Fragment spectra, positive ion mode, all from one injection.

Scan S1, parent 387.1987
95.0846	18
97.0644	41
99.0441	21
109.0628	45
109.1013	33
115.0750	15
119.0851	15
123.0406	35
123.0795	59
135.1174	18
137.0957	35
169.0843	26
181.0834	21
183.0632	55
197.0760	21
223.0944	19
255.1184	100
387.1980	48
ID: Ion formula probably C17H32NaO8+. Another ion of the same compound would help confirm this. Estimated probability 0.62. RT = 636 s.
Assigned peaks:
- 97.0644 C6H9O+
- 99.0441 C5H7O2+
- 109.0628 C5H10NaO+
- 109.1013 C8H13+
- 115.0750 C6H11O2+
- 119.0851 C9H11+
- 123.0406 C5H8NaO2+
- 135.1174 C10H15+
- 137.0957 C9H13O+
- 181.0834 C8H14NaO3+
- 183.0632 C7H12NaO4+
- 223.0944 C10H16NaO4+
- 255.1184 C11H20NaO5+
- 387.1980 C17H32NaO8+ (precursor)

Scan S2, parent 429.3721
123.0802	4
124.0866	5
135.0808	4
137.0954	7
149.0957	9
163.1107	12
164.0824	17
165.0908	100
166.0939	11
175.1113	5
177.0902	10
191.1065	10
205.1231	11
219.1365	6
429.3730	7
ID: Likely formula C29H48O2 ([M+H]+, ion C29H49O2+). Estimated probability 0.73. RT = 649 s.
Assigned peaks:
- 123.0802 C8H11O+
- 135.0808 C9H11O+
- 137.0954 C9H13O+
- 149.0957 C10H13O+
- 163.1107 C11H15O+
- 165.0908 C10H13O2+
- 175.1113 C12H15O+
- 177.0902 C11H13O2+
- 191.1065 C12H15O2+
- 205.1231 C13H17O2+
- 219.1365 C14H19O2+
- 429.3730 C29H49O2+ (precursor)
Structure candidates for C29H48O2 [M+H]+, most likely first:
- C=C(C)CCCC(C)CCCC(C)CCCC1(C)CCc2c(C)c(O)c(C)c(C)c2O1, p=30%
- C=C(C)C(CCC(C)CCCC(C)C)CCC1(C)CCc2c(C)c(O)c(C)c(C)c2O1, p=3%
- not listed, p=67%

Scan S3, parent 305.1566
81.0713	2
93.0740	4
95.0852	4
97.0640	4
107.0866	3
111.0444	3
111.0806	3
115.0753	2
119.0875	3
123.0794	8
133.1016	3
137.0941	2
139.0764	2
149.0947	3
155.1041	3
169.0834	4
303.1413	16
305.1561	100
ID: By mass alone: 133.1016 C10H13+, 107.0866 C8H11+, 81.0713 C6H9+. Tentative formulas, best first: C12H26NaO7+ (score 0.10, explains 82%). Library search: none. RT = 653 s

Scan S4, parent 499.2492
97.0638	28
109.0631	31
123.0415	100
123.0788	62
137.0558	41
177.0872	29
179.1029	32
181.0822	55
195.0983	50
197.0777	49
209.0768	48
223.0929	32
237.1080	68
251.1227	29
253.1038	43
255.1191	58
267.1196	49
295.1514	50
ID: Ion formula probably C23H40NaO10+. Estimated probability 0.56. RT = 615 s.
Assigned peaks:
- 109.0631 C5H10NaO+
- 123.0415 C5H8NaO2+
- 123.0788 C6H12NaO+
- 137.0558 C6H10NaO2+
- 177.0872 C9H14NaO2+
- 179.1029 C9H16NaO2+
- 181.0822 C8H14NaO3+
- 195.0983 C9H16NaO3+
- 197.0777 C8H14NaO4+
- 209.0768 C9H14NaO4+
- 223.0929 C10H16NaO4+
- 237.1080 C11H18NaO4+
- 253.1038 C11H18NaO5+
- 267.1196 C12H20NaO5+

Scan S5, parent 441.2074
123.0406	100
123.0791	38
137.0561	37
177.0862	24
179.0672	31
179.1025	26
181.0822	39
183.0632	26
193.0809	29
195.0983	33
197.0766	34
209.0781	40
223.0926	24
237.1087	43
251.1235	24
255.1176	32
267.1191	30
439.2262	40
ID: Likely formula C20H34O9 ([M+Na]+, ion C20H34NaO9+). This scan alone may not settle the call. Estimated probability 0.77. RT = 600 s.
Assigned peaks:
- 123.0406 C5H8NaO2+
- 137.0561 C6H10NaO2+
- 179.0672 C8H12NaO3+
- 181.0822 C8H14NaO3+
- 183.0632 C7H12NaO4+
- 195.0983 C9H16NaO3+
- 197.0766 C8H14NaO4+
- 209.0781 C9H14NaO4+
- 223.0926 C10H16NaO4+
- 237.1087 C11H18NaO4+
- 251.1235 C12H20NaO4+
- 267.1191 C12H20NaO5+

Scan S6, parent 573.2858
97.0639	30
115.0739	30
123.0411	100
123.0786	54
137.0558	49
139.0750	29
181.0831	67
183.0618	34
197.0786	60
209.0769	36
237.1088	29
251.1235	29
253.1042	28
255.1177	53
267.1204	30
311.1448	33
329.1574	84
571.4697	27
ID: Tentative formulas, best first: C26H46NaO12+ (score 0.09, explains 96%). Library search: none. RT = 620 s

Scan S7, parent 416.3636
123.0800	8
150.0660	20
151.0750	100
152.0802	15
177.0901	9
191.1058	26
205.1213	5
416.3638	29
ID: Tentative formulas, best first: C26H46N3O+ (score 0.24, explains 77%). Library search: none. RT = 632 s

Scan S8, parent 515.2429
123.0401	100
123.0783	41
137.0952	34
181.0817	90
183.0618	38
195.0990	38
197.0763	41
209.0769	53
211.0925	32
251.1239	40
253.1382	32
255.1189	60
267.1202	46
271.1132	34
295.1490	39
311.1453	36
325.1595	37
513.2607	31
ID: Ion formula probably C21H35N6O9+. This spectrum alone may not be enough to confirm it. Estimated probability 0.58. RT = 587 s.
Assigned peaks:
- 137.0952 C9H13O+
- 253.1382 C9H21N2O6+

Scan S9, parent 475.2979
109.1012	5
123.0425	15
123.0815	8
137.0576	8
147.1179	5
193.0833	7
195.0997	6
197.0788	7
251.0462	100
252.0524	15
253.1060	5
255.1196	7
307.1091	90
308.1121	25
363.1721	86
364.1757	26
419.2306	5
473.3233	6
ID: [M+H]+ of C28H43O4P; best candidate, uncertain: bis(2,4-ditert-butylphenyl) hydrogen phosphate, CC(C)(C)c1ccc(OP(=O)(O)Oc2ccc(C(C)(C)C)cc2C(C)(C)C)c(C(C)(C)C)c1. Class: Organic phosphoric acids and derivatives. Estimated probability 0.68. RT = 494 s.
Assigned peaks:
- 109.1012 C8H13+
- 123.0815 C8H11O+
- 147.1179 C11H15+
- 251.0462 C12H12O4P+
- 307.1091 C16H20O4P+
- 363.1721 C20H28O4P+
- 419.2306 C24H36O4P+ (loss of C4H8)
Structure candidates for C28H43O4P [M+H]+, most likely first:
- bis(2,4-ditert-butylphenyl) hydrogen phosphate, CC(C)(C)c1ccc(OP(=O)(O)Oc2ccc(C(C)(C)C)cc2C(C)(C)C)c(C(C)(C)C)c1, p=68%
- not listed, p=32%

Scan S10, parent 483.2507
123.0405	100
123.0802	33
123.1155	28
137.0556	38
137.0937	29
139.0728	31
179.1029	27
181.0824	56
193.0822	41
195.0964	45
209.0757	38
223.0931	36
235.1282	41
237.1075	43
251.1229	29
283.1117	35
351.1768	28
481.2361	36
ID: No formula scored well. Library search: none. RT = 579 s

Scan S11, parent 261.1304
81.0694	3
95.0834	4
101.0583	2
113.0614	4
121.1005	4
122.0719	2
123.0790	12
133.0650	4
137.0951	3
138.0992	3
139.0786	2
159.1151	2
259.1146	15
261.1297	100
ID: Tentative formulas, best first: C10H22NaO6+ (score 0.08, explains 75%). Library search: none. RT = 659 s

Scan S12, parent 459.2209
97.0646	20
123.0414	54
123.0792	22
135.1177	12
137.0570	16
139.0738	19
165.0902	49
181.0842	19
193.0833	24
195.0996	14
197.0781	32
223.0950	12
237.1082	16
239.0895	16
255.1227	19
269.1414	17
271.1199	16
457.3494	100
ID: Precursor loses C12H20O10 to 135.1177. By mass alone: 135.1177 C10H15+. No formula scored well. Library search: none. RT = 475 s

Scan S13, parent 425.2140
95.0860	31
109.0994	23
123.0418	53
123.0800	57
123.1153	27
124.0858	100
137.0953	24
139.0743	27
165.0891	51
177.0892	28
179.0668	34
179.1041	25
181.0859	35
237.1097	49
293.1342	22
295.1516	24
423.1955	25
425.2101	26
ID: Likely formula C20H34O8 ([M+Na]+, ion C20H34NaO8+). This scan alone may not settle the call. Estimated probability 0.72. RT = 637 s.
Assigned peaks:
- 95.0860 C7H11+
- 123.0418 C5H8NaO2+
- 123.0800 C8H11O+
- 137.0953 C9H13O+
- 165.0891 C8H14NaO2+
- 177.0892 C9H14NaO2+
- 179.0668 C8H12NaO3+
- 179.1041 C9H16NaO2+
- 181.0859 C10H13O3+
- 237.1097 C11H18NaO4+
- 293.1342 C14H22NaO5+
- 425.2101 C20H34NaO8+ (precursor)

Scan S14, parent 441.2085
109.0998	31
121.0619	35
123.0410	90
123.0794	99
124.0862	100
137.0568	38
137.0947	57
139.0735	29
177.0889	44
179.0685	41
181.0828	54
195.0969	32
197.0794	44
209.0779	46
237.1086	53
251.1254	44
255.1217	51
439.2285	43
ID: No formula scored well. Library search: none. RT = 641 s

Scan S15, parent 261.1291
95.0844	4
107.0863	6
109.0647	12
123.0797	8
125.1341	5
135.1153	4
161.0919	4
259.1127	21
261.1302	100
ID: Ion formula probably C19H17O+. This scan alone may not settle the call. RT = 562 s

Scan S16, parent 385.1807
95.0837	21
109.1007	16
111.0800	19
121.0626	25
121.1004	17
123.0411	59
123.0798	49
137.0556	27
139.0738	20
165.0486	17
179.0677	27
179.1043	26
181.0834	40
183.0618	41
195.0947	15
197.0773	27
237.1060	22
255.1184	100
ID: No formula scored well. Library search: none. RT = 590 s

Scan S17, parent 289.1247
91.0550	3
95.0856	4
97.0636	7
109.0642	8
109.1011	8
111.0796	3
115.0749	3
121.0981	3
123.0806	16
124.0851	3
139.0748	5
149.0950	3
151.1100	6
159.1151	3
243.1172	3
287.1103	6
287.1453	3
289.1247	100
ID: By mass alone: 109.1011 C8H13+, 95.0856 C7H11+, 91.0550 C7H7+. Tentative formulas, best first: C11H22NaO7+ (score 0.17, explains 92%). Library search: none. RT = 633 s

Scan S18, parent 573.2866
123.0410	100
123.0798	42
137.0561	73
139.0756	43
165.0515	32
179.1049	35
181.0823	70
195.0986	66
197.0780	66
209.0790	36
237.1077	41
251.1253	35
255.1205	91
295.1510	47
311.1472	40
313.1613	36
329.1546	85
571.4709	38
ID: Tentative formulas, best first: C26H46NaO12+ (score 0.09, explains 96%). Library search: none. RT = 622 s

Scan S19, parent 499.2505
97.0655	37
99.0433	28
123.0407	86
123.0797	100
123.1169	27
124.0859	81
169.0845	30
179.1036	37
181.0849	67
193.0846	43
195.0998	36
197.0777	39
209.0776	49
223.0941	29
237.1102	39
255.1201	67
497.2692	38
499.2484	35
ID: Ion formula probably C23H40NaO10+. Estimated probability 0.56. RT = 646 s.
Assigned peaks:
- 97.0655 C6H9O+
- 99.0433 C5H7O2+
- 123.0407 C5H8NaO2+
- 123.0797 C8H11O+
- 123.1169 C9H15+
- 179.1036 C9H16NaO2+
- 197.0777 C8H14NaO4+
- 209.0776 C9H14NaO4+
- 223.0941 C10H16NaO4+
- 255.1201 C11H20NaO5+
- 499.2484 C23H40NaO10+ (precursor)

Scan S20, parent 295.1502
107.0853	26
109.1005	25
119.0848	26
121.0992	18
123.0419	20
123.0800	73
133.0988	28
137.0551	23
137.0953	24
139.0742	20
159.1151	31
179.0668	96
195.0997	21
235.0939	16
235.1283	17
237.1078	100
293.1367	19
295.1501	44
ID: Ion formula probably C14H24NaO5+. May be an in-source fragment. Estimated probability 0.62. RT = 615 s.
Assigned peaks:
- 107.0853 C8H11+
- 109.1005 C8H13+
- 119.0848 C9H11+
- 123.0419 C5H8NaO2+
- 123.0800 C8H11O+
- 137.0953 C9H13O+
- 179.0668 C8H12NaO3+
- 195.0997 C9H16NaO3+
- 235.0939 C11H16NaO4+ (loss of C3H8O)
- 235.1283 C12H20NaO3+ (loss of C2H4O2)
- 237.1078 C11H18NaO4+ (loss of C3H6O)
- 295.1501 C14H24NaO5+ (precursor)

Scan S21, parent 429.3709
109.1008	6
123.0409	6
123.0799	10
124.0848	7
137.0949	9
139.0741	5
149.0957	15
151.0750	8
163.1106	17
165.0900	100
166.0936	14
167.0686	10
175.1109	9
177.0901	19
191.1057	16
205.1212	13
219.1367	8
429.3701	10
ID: Ion formula probably C29H49O2+. Estimated probability 0.58. RT = 621 s.
Assigned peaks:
- 109.1008 C8H13+
- 123.0799 C8H11O+
- 137.0949 C9H13O+
- 139.0741 C8H11O2+
- 149.0957 C10H13O+
- 151.0750 C9H11O2+
- 163.1106 C11H15O+
- 165.0900 C10H13O2+
- 175.1109 C12H15O+
- 177.0901 C11H13O2+
- 191.1057 C12H15O2+
- 205.1212 C13H17O2+
- 219.1367 C14H19O2+
- 429.3701 C29H49O2+ (precursor)
Structure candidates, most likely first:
- Cc1c(C)c2c(c(C)c1O)C=CC(C)(CCCC(C)CCCC(C)CCCC(C)C)O2 as [M+H]+, p=30%
- Tocopherylquinone, CC1=C(C)C(=O)C(CCC(C)(O)CCCC(C)CCCC(C)CCCC(C)C)=C(C)C1=O as [M+H-H2O]+, p=7%
- not listed, p=63%

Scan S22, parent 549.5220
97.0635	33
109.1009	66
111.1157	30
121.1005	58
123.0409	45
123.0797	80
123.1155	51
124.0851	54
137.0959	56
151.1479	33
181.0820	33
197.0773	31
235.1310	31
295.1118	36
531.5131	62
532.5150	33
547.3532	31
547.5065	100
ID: Precursor loses H2O to 531.5131. Tentative formulas, best first: C36H69O3+ (score 0.87, explains 68%). If C36H69O3+: fragments: 531.5131 C36H67O2+, 151.1479 C11H19+, 137.0959 C9H13O+, 123.1155 C9H15+, 123.0797 C8H11O+, 121.1005 C9H13+, 111.1157 C8H15+, 109.1009 C8H13+, 97.0635 C6H9O+. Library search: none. RT = 645 s

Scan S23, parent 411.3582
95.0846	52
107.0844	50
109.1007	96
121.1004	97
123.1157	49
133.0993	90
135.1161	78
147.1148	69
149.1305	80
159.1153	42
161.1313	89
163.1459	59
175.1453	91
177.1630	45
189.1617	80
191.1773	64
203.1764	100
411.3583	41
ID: Likely formula C29H46O ([M+H]+, ion C29H47O+). RT = 500 s

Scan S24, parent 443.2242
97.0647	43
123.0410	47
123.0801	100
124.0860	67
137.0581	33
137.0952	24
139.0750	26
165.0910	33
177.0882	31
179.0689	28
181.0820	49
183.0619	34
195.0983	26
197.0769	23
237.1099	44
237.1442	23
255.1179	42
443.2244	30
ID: Ion formula probably C20H36NaO9+. This scan alone may not settle the call. Estimated probability 0.72. RT = 636 s.
Assigned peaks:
- 97.0647 C6H9O+
- 123.0410 C5H8NaO2+
- 123.0801 C8H11O+
- 137.0581 C6H10NaO2+
- 139.0750 C8H11O2+
- 165.0910 C10H13O2+
- 177.0882 C9H14NaO2+
- 181.0820 C8H14NaO3+
- 183.0619 C7H12NaO4+
- 195.0983 C9H16NaO3+
- 197.0769 C8H14NaO4+
- 237.1442 C12H22NaO3+
- 255.1179 C11H20NaO5+
- 443.2244 C20H36NaO9+ (precursor)

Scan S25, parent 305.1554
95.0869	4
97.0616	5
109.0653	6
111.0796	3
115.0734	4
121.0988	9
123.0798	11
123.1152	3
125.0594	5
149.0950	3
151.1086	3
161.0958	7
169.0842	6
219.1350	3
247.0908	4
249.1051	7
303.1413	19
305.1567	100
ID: By mass alone: 95.0869 C7H11+. No formula scored well. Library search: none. RT = 616 s

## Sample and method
Sample origin: Homo sapiens
Instrument: maXis
Study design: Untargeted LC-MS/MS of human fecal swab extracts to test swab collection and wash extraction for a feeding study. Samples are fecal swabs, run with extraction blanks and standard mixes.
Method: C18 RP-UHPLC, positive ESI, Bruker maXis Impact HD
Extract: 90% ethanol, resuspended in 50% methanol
Material: feces (swab extract)
Project: feeding study
